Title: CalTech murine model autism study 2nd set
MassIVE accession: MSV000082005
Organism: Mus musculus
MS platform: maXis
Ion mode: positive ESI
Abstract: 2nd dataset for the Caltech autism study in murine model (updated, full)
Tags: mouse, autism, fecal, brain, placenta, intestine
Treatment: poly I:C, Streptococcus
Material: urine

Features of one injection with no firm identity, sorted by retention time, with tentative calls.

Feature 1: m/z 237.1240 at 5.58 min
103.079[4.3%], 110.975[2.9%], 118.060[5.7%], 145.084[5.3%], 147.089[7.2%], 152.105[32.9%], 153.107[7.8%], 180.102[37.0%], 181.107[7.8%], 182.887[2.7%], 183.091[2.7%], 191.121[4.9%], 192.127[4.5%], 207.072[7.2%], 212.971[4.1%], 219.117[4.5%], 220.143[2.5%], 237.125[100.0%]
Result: Ion formula probably C12H17N2O3+.

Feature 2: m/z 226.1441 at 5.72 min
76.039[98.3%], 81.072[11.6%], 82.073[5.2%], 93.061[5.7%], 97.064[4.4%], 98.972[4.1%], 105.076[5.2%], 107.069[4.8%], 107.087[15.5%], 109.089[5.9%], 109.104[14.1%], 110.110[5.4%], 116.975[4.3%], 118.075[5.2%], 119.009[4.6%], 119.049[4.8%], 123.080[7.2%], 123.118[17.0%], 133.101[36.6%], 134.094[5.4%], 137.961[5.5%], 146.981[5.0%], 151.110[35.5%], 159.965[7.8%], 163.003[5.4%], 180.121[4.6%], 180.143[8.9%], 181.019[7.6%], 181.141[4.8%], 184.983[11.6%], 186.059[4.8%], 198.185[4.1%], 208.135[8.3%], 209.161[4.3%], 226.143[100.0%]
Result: Likely formula C12H19NO3 ([M+H]+, ion C12H20NO3+). Class: Carboxylic acids and derivatives.
Peaks: 226.143: C12H20NO3+ precursor; 208.135: C12H18NO2+ (H2O lost); 133.101: C10H13+ (C2H7NO3 lost); 123.118: C9H15+; 123.080: C8H11O+; 119.049: C8H7O+; 97.064: C6H9O+; 76.039: C2H6NO2+

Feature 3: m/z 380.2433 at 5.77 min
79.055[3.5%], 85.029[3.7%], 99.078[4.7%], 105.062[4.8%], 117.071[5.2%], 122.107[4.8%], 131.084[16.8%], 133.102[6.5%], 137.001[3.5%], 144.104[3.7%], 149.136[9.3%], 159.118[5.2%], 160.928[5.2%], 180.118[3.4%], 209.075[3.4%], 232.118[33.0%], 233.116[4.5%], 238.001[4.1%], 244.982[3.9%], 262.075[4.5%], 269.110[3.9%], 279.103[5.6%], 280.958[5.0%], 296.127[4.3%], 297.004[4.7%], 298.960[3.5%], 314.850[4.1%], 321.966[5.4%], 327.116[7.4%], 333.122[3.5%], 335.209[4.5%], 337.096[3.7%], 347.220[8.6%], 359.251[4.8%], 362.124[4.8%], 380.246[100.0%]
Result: Ion formula probably C21H34NO5+.
